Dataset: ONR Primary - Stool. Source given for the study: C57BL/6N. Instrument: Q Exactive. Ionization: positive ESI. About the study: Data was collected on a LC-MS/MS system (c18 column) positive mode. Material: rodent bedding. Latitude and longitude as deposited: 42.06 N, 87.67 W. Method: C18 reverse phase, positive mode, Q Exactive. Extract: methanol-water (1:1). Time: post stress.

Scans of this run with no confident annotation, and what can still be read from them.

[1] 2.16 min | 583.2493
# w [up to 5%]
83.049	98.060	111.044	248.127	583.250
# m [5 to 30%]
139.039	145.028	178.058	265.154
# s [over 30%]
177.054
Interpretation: Fragments with one fitting formula: 139.039 C7H7O3+. Tentative formulas, best first: C27H39N2O12+ (score 0.47, explains 97%). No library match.

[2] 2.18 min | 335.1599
# w [up to 5%]
145.085
# m [5 to 30%]
126.055 [C6H8NO2+]	156.065 [C7H10NO3+]	192.086 [C7H14NO5+]	317.149 [C17H21N2O4+ (H2O lost)]	335.160 [C17H23N2O5+ (precursor)]
# s [over 30%]
144.081 [C10H10N+]	174.076 [C7H12NO4+]
Interpretation: Best ion formula, uncertain: C17H23N2O5+. This scan alone may not settle the call. Estimated probability 0.72.

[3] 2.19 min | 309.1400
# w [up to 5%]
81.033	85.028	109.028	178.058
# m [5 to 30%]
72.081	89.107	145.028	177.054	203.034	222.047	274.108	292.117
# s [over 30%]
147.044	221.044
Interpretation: Fragments with one fitting formula: 89.107 C4H13N2+, 72.081 C4H10N+. No formula scored well. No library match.

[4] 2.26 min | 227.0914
# w [up to 5%]
55.018	95.049	153.055	156.073	167.070 [C9H11O3+ (C2H4O2 lost)]	173.081	179.070	182.053
# m [5 to 30%]
123.044 [C7H7O2+]	209.081 [C11H13O4+ (H2O lost)]	227.091 [C11H15O5+ (precursor)]
# s [over 30%]
73.029 [C3H5O2+]	140.047 [C7H8O3+•]	155.070 [C8H11O3+ (*c1cc(OC)c(O)c(OC)c1)]	181.049 [C9H9O4+ (C2H6O lost)]
Interpretation: Likely COc1cc(C(=O)CCO)cc(OC)c1O (C11H14O5, [M+H]+). Likely class: Organooxygen compounds. Estimated probability 0.73.
Ranked candidates for C11H14O5 [M+H]+: COc1cc(C(=O)CCO)cc(OC)c1O, p=73%; none of these, p=27%

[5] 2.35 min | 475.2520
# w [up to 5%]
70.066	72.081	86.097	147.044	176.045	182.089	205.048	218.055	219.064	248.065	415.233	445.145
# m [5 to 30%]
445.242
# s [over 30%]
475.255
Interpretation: Mass differences fit CH2O to 445.242. Fragments with one fitting formula: 86.097 C5H12N+, 72.081 C4H10N+, 70.066 C4H8N+. No formula scored well. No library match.

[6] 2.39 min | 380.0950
# w [up to 5%]
57.013	72.081 [C4H10N+]	81.891	120.081 [C8H10N+]	144.080 [C10H10N+]	185.042 [C6H10NaO5+]	331.652
# m [5 to 30%]
177.055 [C10H9O3+]	218.042 [C9H9NNaO4+]
# s [over 30%]
380.096 [C15H19NNaO9+ (precursor)]
Interpretation: Tentatively HMBOA + O-Hex, COc1ccc2c(c1)OC(OC1OC(CO)C(O)C(O)C1O)C(=O)N2 or a related isomer (C15H19NO9, [M+Na]+). This scan alone may not settle the call. Estimated probability 0.66.
Ranked candidates for C15H19NO9 [M+Na]+: HMBOA + O-Hex, COc1ccc2c(c1)OC(OC1OC(CO)C(O)C(O)C1O)C(=O)N2, p=66%; cyclo-dopa 5-O-glucoside, O=C(O)C1Cc2cc(OC3OC(CO)C(O)C(O)C3O)c(O)cc2N1, p=7%; O=C1Nc2ccc(CO)cc2OC1OC1OC(CO)C(O)C(O)C1O, p=3%; none of these, p=24%

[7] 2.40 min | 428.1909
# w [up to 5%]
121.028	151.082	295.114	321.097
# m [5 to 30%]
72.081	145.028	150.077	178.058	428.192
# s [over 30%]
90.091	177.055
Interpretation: Fragments with one fitting formula: 150.077 C6H8N5+, 90.091 C4H12NO+, 72.081 C4H10N+. No formula scored well. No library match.

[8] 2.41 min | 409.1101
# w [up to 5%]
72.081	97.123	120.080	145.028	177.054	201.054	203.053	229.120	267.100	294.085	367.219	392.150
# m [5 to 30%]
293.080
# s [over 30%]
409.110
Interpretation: Fragments with one fitting formula: 120.080 C8H10N+, 72.081 C4H10N+. No formula scored well. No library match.

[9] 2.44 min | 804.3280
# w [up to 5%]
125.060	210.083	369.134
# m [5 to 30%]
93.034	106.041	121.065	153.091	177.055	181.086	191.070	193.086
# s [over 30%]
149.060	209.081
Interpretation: Fragments with one fitting formula: 121.065 C8H9O+, 93.034 C6H5O+. No formula scored well. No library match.

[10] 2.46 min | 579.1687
# w [up to 5%]
89.020	267.060	306.342	358.313	387.868	549.735
# m [5 to 30%]
140.069
# s [over 30%]
205.047 [C9H10NaO4+]	267.083 [C11H16NaO6+]	579.168 [C25H32NaO14+ (precursor)]
Interpretation: Ion C25H32NaO14+, likely [M+Na]+ of C25H32O14; structure open. This scan alone may not settle the call. Estimated probability 0.87.
Ranked candidates for C25H32O14 [M+Na]+: COc1cc(C(=O)OCC2OC(Oc3c(OC)cc(C(O)C(O)CO)cc3OC)C(O)C(O)C2O)ccc1O (in silico), p=11%; none of these, p=89%

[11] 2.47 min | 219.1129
# w [up to 5%]
107.049 [C7H7O+]	132.081	145.065	149.096	161.080	161.095 [C11H13O+ (CH2N2O lost)]	173.096	173.132	201.054
# m [5 to 30%]
83.049 [C5H7O+]	107.086 [C8H11+]	131.086 [C10H11+ (C2H4N2O2 lost)]	145.101 [C11H13+ (CH2N2O2 lost)]	159.117	175.076 [C11H11O2+ (CH4N2 lost)]	191.107	201.104	201.127	219.115 [C12H15N2O2+ (precursor)]
# s [over 30%]
159.092 [C10H11N2+ (C2H4O2 lost)]	160.076 [C10H10NO+ (C2H5NO lost)]	177.102 [C10H13N2O+ (C2H2O lost)]
Interpretation: Tentatively N-Acetylserotonin, CC(=O)NCCc1c[nH]c2ccc(O)cc12 or a related isomer (C12H14N2O2, [M+H]+). Likely class: Indoles and derivatives. Estimated probability 0.52.
Ranked candidates for C12H14N2O2 [M+H]+: N-Acetylserotonin, CC(=O)NCCc1c[nH]c2ccc(O)cc12, p=9%; N-[2-(2-oxo-1,3-dihydroindol-3-yl)ethyl]acetamide, CC(=O)NCCC1C(=O)Nc2ccccc21, p=9%; 1-acetyl-1,2,3,3a,8,8ahexahydropyrrolo[2,3-b]indol-3a-ol, CC(=O)N1CCC2(O)c3ccccc3NC12, p=4%; none of these, p=78%

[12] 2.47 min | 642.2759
# w [up to 5%]
93.070	151.075	191.070
# m [5 to 30%]
93.034 [C6H5O+]	106.041	121.065 [C8H9O+]	125.060 [C7H9O2+]	153.091 [C9H13O2+]	181.086 [C10H13O3+]	210.084
# s [over 30%]
149.060 [C9H9O2+]	177.055 [C10H9O3+]	209.081 [C11H13O4+]
Interpretation: Ion C30H44NO14+, likely [M+NH4]+ of C30H40O14; structure open. Estimated probability 0.89.

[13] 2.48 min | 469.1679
# w [up to 5%]
83.010 [C2H4NaO2+]	95.010 [C3H4NaO2+]	96.018	111.005	112.013	144.003	157.047 [C5H10NaO4+]	203.052 [C6H12NaO6+]	217.047 [C10H10NaO4+]	233.076	243.085	275.089 [C13H16NaO5+]	307.115	439.156 [C19H28NaO10+ (CH2O lost)]
# m [5 to 30%]
113.021 [C3H6NaO3+]	185.042 [C6H10NaO5+]	201.037 [C6H10NaO6+]	259.078 [C9H16NaO7+]	438.149 [C19H27NaO10+•]
# s [over 30%]
232.070 [C11H13NaO4+•]	469.168 [C20H30NaO11+ (precursor)]
Interpretation: Tentatively COc1cc(C=CCO)cc(OC)c1OC(CO)COC1OC(CO)C(O)C(O)C1O or a related isomer (C20H30O11, [M+Na]+). Likely class: Organooxygen compounds. Estimated probability 0.65.
Ranked candidates for C20H30O11 [M+Na]+: COc1cc(C=CCO)cc(OC)c1OC(CO)COC1OC(CO)C(O)C(O)C1O, p=65%; none of these, p=35%

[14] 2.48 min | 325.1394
# w [up to 5%]
71.049	85.028 [C4H5O2+]	97.028	99.044 [C5H7O2+]	127.039	135.044 [C8H7O2+]	175.087	192.085	325.138 [C15H21N2O6+ (precursor)]
# m [5 to 30%]
69.034 [C4H5O+]	81.034 [C5H5O+]	109.028 [C6H5O2+]	145.028 [C9H5O2+]	164.042	181.049 [C9H9O4+]	307.079	307.128 [C15H19N2O5+ (H2O lost)]
# s [over 30%]
163.039 [C9H7O3+]	191.081 [C10H11N2O2+ (*n1c(=O)c(=O)[nH]c2cc(C)c(C)cc21)]
Interpretation: Likely Quinoxalinedione + 2Methyl +, Cc1cc2[nH]c(=O)c(=O)n(CC(O)C(O)C(O)CO)c2cc1C (C15H20N2O6, [M+H]+). Likely class: Diazanaphthalenes. Estimated probability 0.76.
Ranked candidates for C15H20N2O6 [M+H]+: Quinoxalinedione + 2Methyl +, Cc1cc2[nH]c(=O)c(=O)n(CC(O)C(O)C(O)CO)c2cc1C, p=76%; none of these, p=24%

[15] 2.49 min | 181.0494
# w [up to 5%]
67.054 [C5H7+]	82.041	91.054 [C7H7+ (C2H2O4 lost)]	93.070 [C7H9+ (C2O4 lost)]	97.065 [C6H9O+ (C3O3 lost)]	111.044 [C6H7O2+ (C3H2O2 lost)]	125.060 [C7H9O2+ (C2O2 lost)]	148.052
# m [5 to 30%]
65.039 [C5H5+]	85.028 [C4H5O2+ (C5H4O2 lost)]	110.036 [C6H6O2+•]	121.065	135.044 [C8H7O2+ (CH2O2 lost)]	142.026 [C6H6O4+•]	145.029 [C9H5O2+ (2 H2O lost)]	149.060	153.110	162.091	163.039 [C9H7O3+ (H2O lost)]	171.065
# s [over 30%]
152.107	181.049 [C9H9O4+ (precursor)]
Interpretation: Composition C9H9O4+; not identified further. Estimated probability 1.00.

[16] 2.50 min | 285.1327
# w [up to 5%]
107.049	109.065	181.086 [C10H13O3+]
# m [5 to 30%]
91.054 [C7H7+]	105.070 [C8H9+]	119.049 [C8H7O+]	121.065 [C8H9O+]	133.065 [C9H9O+]	147.044 [C9H7O2+]	149.059 [C9H9O2+]	151.075 [C9H11O2+]	153.055 [C8H9O3+]	167.071 [C9H11O3+]	177.054	179.070 [C10H11O3+]	197.077	209.081 [C11H13O4+ (C3H8O2 lost)]
# s [over 30%]
161.060	168.078 [C9H12O3+•]	193.086 [C11H13O3+ (C3H8O3 lost)]	196.073 [C10H12O4+•]	211.096 [C11H15O4+ (C3H6O2 lost)]
Interpretation: Ion C14H21O6+, likely [M+H]+ of C14H20O6; structure open. Estimated probability 0.89.

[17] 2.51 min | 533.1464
# w [up to 5%]
75.105	77.916	86.015	181.049	219.017	237.028	331.275	501.659
# m [5 to 30%]
150.055	163.039 [C9H7O3+]	177.054 [C10H9O3+]	533.147 [C20H30NaO15+ (precursor)]
# s [over 30%]
227.053 [C8H12NaO6+]	329.084 [C12H18NaO9+]
Interpretation: Ion C20H30NaO15+, likely [M+Na]+ of C20H30O15; structure open. Likely class: Carboxylic acids and derivatives. Estimated probability 0.73.
Ranked candidates for C20H30O15 [M+Na]+: CC(=O)OCC1OC(OC2(COC(C)=O)OC(CO)C(O)C2O)C(OC(C)=O)C(O)C1OC(C)=O, p=6%; CC(=O)OCC1OC(OC2(COC(C)=O)OC(CO)C(O)C2O)C(OC(C)=O)C(OC(C)=O)C1O, p=5%; none of these, p=89%

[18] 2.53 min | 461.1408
# w [up to 5%]
145.028	206.050	267.082
# m [5 to 30%]
177.054 [C10H9O3+]	266.076 [C11H15NaO6+•]	461.141 [C21H26NaO10+ (precursor)]
# s [over 30%]
205.047 [C9H10NaO4+]
Interpretation: Ion C21H26NaO10+, likely [M+Na]+ of C21H26O10; structure open. Estimated probability 0.82.
Ranked candidates for C21H26O10 [M+Na]+: COc1cc(C(=O)C(CO)Oc2c(OC)cc(C(O)C(O)CO)cc2OC)ccc1O (in silico), p=13%; none of these, p=87%

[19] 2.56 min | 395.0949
# w [up to 5%]
56.001
# m [5 to 30%]
99.060	145.028 [C9H5O2+]	147.044 [C9H7O2+]	177.055 [C10H9O3+]	219.064 [C10H12NaO4+]	225.075 [C11H13O5+]	263.045	282.142	328.015
# s [over 30%]
395.094 [C16H20NaO10+ (precursor)]
Interpretation: Best ion formula, uncertain: C16H20NaO10+. Estimated probability 0.71.

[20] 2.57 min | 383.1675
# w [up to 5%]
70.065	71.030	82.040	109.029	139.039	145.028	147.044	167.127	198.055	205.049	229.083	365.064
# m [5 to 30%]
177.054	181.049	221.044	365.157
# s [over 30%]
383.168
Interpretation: Mass differences fit H2O to 365.157. Fragments with one fitting formula: 139.039 C7H7O3+, 82.040 C3H4N3+, 70.065 C4H8N+. No formula scored well. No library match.

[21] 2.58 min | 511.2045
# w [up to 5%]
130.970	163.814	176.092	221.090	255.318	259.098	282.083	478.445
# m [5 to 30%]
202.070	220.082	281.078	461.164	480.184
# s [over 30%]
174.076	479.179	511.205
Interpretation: Mass differences fit CH4O to 479.179. Fragments with one fitting formula: 174.076 C7H12NO4+. No formula scored well. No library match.

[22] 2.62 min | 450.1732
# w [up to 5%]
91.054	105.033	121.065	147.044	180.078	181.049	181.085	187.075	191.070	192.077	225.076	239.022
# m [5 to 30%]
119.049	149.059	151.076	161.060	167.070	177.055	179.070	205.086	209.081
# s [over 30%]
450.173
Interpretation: Fragments with one fitting formula: 151.076 C9H11O2+, 121.065 C8H9O+, 91.054 C7H7+. Possible markers: 91.054 (benzyl or tropylium). Tentative formulas, best first: C20H29NNaO9+ (score 0.15, explains 96%). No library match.
